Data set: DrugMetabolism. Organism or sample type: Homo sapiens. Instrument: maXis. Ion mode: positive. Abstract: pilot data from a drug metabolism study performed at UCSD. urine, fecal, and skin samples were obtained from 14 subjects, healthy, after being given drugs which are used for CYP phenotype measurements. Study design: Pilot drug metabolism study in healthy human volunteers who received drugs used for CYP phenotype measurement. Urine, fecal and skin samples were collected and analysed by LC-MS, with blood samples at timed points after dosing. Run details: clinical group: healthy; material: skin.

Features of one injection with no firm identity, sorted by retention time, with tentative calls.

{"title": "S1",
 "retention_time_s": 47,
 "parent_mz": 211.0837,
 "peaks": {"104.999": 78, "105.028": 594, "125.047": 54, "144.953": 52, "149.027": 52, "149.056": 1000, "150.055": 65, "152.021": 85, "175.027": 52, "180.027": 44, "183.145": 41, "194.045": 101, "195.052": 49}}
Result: Ranked ion formulas (unconfirmed): C8H11N4O3+ (score 0.09, explains 74%).

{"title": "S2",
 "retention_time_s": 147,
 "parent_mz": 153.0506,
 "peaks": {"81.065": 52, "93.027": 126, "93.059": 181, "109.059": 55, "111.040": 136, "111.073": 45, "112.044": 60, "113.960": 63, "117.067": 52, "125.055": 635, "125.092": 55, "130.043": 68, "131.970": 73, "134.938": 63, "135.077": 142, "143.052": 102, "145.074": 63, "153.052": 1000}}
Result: Best ion formula, uncertain: C6H10NaO3+. A better scan would help confirm this.

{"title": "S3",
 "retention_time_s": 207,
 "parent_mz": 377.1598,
 "peaks": {"145.065": [50, "C10H9O+"], "163.070": [47, "C8H12NaO2+"], "197.077": [51, "C8H14NaO4+ (C10H12O3 lost)"], "206.093": 39, "222.040": 42, "258.100": 1000, "259.097": [75, "C15H15O4+ (C3H11NaO3 lost)"], "261.104": 32, "295.084": 80, "363.181": 31}}
Result: Best ion formula, uncertain: C18H26NaO7+. This ion alone may not settle the call.
